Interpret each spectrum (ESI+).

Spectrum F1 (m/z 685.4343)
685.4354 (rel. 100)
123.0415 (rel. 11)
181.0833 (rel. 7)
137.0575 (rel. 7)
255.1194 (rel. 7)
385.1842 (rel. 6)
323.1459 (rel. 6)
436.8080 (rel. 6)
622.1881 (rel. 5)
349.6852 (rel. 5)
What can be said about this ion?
Ion formula probably C42H63NaO4P+. This ion alone may not settle the call. RT 630 s.

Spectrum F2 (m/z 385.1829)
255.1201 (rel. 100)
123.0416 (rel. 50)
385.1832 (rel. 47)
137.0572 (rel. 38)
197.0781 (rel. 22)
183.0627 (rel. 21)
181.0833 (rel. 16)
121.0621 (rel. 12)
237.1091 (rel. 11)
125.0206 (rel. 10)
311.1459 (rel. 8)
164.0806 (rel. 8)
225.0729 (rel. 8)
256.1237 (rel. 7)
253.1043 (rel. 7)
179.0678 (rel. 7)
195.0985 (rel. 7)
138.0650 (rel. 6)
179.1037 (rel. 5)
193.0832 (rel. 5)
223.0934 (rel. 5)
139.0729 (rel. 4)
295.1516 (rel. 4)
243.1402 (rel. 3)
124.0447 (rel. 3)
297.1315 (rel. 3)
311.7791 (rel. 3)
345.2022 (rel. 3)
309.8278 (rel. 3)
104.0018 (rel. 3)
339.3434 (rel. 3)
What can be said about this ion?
Ion formula probably C17H30NaO8+. Estimated probability 0.60. RT 599 s.
Peak formulas, by exact mass: 121.0621 = C6H10NaO+; 123.0416 = C5H8NaO2+; 125.0206 = C4H6NaO3+; 137.0572 = C6H10NaO2+; 179.0678 = C8H12NaO3+; 179.1037 = C9H16NaO2+; 181.0833 = C8H14NaO3+; 183.0627 = C7H12NaO4+; 193.0832 = C9H14NaO3+; 195.0985 = C9H16NaO3+; 197.0781 = C8H14NaO4+; 223.0934 = C10H16NaO4+; 225.0729 = C9H14NaO5+; 237.1091 = C11H18NaO4+; 253.1043 = C11H18NaO5+; 255.1201 = C11H20NaO5+; 311.1459 = C14H24NaO6+; 385.1832 = C17H30NaO8+ precursor

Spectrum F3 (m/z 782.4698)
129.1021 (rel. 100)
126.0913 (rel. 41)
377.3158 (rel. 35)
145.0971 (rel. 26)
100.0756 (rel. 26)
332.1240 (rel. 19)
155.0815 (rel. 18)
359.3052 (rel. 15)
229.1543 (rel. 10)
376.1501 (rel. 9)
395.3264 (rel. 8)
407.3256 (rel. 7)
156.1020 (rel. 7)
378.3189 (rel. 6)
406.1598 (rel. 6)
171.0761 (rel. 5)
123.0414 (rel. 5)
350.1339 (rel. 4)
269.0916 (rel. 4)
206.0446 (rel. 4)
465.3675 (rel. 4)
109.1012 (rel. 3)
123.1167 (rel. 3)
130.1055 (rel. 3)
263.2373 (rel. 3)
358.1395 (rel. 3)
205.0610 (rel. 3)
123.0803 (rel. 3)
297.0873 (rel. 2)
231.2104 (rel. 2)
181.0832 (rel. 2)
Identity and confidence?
Ion formula probably C42H64N5O9+. This ion alone may not settle the call. Estimated probability 0.55. RT 490 s.
Peak formulas, by exact mass: 100.0756 = C5H10NO+; 126.0913 = C7H12NO+; 129.1021 = C6H13N2O+; 145.0971 = C6H13N2O2+; 155.0815 = C7H11N2O2+; 156.1020 = C8H14NO2+; 171.0761 = C7H11N2O3+; 229.1543 = C11H21N2O3+; 269.0916 = C15H13N2O3+; 332.1240 = C16H18N3O5+; 350.1339 = C16H20N3O6+; 359.3052 = C23H39N2O+; 376.1501 = C18H22N3O6+; 377.3158 = C23H41N2O2+; 395.3264 = C23H43N2O3+

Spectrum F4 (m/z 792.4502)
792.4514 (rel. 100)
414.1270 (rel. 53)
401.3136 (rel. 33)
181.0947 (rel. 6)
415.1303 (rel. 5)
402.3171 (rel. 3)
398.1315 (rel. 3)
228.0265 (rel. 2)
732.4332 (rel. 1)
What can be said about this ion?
Tentatively Nocardimicin E, CCCCCCCCCCCCCC(OC(=O)C(CCCCN(O)C(C)=O)NC(=O)c1coc(-c2ccccc2O)n1)C(C)C(=O)NC1CCCCNC1=O or a related isomer (C41H63N5O9, [M+Na]+). Likely class: Carboxylic acids and derivatives. Estimated probability 0.50. RT 497 s.
Peak formulas, by exact mass: 181.0947 = C7H14N2NaO2+; 792.4514 = C41H63N5NaO9+ precursor
Possible structures for C41H63N5O9 [M+Na]+ (probability): Nocardimicin E, CCCCCCCCCCCCCC(OC(=O)C(CCCCN(O)C(C)=O)NC(=O)c1coc(-c2ccccc2O)n1)C(C)C(=O)NC1CCCCNC1=O 0.50; none of these 0.50

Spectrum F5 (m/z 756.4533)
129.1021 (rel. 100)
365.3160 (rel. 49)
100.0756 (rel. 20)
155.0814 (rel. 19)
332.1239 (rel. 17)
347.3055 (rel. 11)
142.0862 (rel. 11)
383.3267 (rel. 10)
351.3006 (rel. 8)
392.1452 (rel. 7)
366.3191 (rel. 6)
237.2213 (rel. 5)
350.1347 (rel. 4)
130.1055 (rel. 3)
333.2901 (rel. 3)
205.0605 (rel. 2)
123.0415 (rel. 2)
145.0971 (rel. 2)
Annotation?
Ion formula probably C40H62N5O9+. Estimated probability 0.72. RT 488 s.
Peak formulas, by exact mass: 100.0756 = C5H10NO+; 129.1021 = C6H13N2O+; 142.0862 = C7H12NO2+; 155.0814 = C7H11N2O2+; 237.2213 = C16H29O+; 332.1239 = C16H18N3O5+; 347.3055 = C22H39N2O+; 350.1347 = C16H20N3O6+; 351.3006 = C21H39N2O2+; 365.3160 = C22H41N2O2+; 383.3267 = C22H43N2O3+

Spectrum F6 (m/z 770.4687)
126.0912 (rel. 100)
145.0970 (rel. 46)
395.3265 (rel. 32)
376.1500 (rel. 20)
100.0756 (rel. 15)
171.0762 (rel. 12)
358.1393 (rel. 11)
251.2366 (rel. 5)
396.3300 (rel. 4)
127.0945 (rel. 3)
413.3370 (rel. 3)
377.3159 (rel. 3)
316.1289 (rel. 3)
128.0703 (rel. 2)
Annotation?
C41H64N5O9+; most likely C41H63N5O9 as [M+H]+. No structure assigned. Likely class: Carboxylic acids and derivatives. Estimated probability 0.86. RT 491 s.
Peak formulas, by exact mass: 100.0756 = C5H10NO+; 126.0912 = C7H12NO+; 145.0970 = C6H13N2O2+; 171.0762 = C7H11N2O3+; 251.2366 = C17H31O+; 358.1393 = C18H20N3O5+; 376.1500 = C18H22N3O6+; 395.3265 = C23H43N2O3+
Possible structures for C41H63N5O9 [M+H]+ (probability): CCCCCCCCCCCCCC(OC(=O)C(CCCCN(O)C(C)=O)NC(=O)c1coc(-c2ccccc2)n1)C(C)C(=O)NC1CCCCN(O)C1=O (in silico) 0.11; none of these 0.89

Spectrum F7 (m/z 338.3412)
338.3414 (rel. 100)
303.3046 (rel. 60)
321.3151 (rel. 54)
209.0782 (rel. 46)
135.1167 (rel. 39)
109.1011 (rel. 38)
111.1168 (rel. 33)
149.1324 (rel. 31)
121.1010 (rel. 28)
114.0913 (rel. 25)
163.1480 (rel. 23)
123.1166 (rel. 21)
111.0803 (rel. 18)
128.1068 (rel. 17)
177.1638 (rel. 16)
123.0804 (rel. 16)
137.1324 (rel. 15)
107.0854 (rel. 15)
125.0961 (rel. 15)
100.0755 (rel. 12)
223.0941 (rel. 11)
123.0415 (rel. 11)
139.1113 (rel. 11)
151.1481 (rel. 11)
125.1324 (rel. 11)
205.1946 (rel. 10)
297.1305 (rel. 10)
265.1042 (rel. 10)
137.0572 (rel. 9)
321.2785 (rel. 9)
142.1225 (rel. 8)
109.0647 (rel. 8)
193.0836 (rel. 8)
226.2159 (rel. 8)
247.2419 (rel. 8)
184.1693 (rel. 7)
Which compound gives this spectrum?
Tentatively the lipid FA 22:1 amide (C22H43NO, [M+H]+). Estimated probability 0.59. RT 500 s.
Peak formulas, by exact mass: 100.0755 = C5H10NO+; 107.0854 = C8H11+; 109.0647 = C7H9O+; 109.1011 = C8H13+; 111.0803 = C7H11O+; 111.1168 = C8H15+; 114.0913 = C6H12NO+; 121.1010 = C9H13+; 123.0804 = C8H11O+; 123.1166 = C9H15+; 125.0961 = C8H13O+; 125.1324 = C9H17+; 128.1068 = C7H14NO+; 135.1167 = C10H15+; 137.1324 = C10H17+; 139.1113 = C9H15O+; 142.1225 = C8H16NO+; 149.1324 = C11H17+; 151.1481 = C11H19+; 163.1480 = C12H19+; 177.1638 = C13H21+; 184.1693 = C11H22NO+; 226.2159 = C14H28NO+; 303.3046 = C22H39+; 321.3151 = C22H41O+; 338.3414 = C22H44NO+ precursor

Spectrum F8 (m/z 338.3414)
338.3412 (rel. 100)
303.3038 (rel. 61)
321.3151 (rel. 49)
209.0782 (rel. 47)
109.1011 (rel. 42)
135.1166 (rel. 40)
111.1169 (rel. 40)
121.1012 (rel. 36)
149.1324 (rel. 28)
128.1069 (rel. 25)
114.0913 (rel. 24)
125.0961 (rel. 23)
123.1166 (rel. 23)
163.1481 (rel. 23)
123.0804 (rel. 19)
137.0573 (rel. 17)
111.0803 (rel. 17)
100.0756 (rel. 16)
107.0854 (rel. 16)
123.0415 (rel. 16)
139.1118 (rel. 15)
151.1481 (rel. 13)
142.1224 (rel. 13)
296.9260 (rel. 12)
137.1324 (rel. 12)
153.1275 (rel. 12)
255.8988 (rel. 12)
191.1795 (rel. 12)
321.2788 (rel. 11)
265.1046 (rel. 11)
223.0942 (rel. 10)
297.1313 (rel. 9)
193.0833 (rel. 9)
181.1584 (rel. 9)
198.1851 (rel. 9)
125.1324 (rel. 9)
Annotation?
Tentatively the lipid FA 22:1 amide (C22H43NO, [M+H]+). Estimated probability 0.58. RT 487 s.
Peak formulas, by exact mass: 100.0756 = C5H10NO+; 107.0854 = C8H11+; 109.1011 = C8H13+; 111.0803 = C7H11O+; 111.1169 = C8H15+; 114.0913 = C6H12NO+; 121.1012 = C9H13+; 123.0804 = C8H11O+; 123.1166 = C9H15+; 125.0961 = C8H13O+; 125.1324 = C9H17+; 128.1069 = C7H14NO+; 135.1166 = C10H15+; 137.1324 = C10H17+; 139.1118 = C9H15O+; 142.1224 = C8H16NO+; 149.1324 = C11H17+; 151.1481 = C11H19+; 153.1275 = C10H17O+; 163.1481 = C12H19+; 181.1584 = C12H21O+; 198.1851 = C12H24NO+; 303.3038 = C22H39+; 321.3151 = C22H41O+; 338.3412 = C22H44NO+ precursor

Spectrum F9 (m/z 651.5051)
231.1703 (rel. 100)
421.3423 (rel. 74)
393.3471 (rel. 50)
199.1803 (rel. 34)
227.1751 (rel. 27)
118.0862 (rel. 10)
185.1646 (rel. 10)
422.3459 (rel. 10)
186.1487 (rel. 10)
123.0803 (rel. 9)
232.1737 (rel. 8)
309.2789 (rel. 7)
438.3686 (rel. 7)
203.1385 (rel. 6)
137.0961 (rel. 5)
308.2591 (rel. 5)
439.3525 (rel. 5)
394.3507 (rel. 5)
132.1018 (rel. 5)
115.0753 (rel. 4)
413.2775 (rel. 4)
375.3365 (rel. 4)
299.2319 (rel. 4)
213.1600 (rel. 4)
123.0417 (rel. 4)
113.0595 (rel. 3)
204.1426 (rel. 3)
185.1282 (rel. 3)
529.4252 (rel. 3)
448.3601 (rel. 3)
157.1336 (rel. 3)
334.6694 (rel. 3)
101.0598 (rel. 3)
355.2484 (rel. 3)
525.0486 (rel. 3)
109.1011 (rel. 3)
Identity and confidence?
Ion formula probably C36H67N4O6+. Estimated probability 0.64. RT 510 s.
Peak formulas, by exact mass: 115.0753 = C6H11O2+; 118.0862 = C5H12NO2+; 123.0803 = C8H11O+; 132.1018 = C6H14NO2+; 137.0961 = C9H13O+; 185.1646 = C10H21N2O+; 186.1487 = C10H20NO2+; 199.1803 = C11H23N2O+; 203.1385 = C9H19N2O3+; 227.1751 = C12H23N2O2+; 231.1703 = C11H23N2O3+; 299.2319 = C16H31N2O3+; 308.2591 = C19H34NO2+; 309.2789 = C20H37O2+; 375.3365 = C24H43N2O+; 393.3471 = C24H45N2O2+; 421.3423 = C25H45N2O3+; 438.3686 = C25H48N3O3+; 439.3525 = C25H47N2O4+

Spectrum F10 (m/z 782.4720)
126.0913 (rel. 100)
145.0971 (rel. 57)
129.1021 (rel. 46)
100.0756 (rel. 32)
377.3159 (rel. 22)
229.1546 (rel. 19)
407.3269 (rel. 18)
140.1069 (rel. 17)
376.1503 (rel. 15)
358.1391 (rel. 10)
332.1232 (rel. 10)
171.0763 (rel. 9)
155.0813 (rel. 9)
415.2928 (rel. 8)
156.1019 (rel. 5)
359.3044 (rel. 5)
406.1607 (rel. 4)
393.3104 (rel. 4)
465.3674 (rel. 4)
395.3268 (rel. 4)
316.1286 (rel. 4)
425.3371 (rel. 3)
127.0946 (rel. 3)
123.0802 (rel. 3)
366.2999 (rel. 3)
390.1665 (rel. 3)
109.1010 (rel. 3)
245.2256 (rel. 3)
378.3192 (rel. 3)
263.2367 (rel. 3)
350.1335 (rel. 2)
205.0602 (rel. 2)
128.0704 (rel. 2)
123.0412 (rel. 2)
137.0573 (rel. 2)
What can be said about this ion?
By mass alone: 171.0763 C7H11N2O3+, 145.0971 C6H13N2O2+. RT 489 s.

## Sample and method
Organism: Streptomyces sp.
Acquired on: Q Exactive
Study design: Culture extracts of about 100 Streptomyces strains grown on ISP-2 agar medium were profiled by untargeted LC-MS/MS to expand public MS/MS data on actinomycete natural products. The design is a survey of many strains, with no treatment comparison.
Time: 14 days
Material: culture extract
Method: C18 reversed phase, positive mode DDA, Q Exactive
Extract: methanol
Medium: ISP-2 agar
Title: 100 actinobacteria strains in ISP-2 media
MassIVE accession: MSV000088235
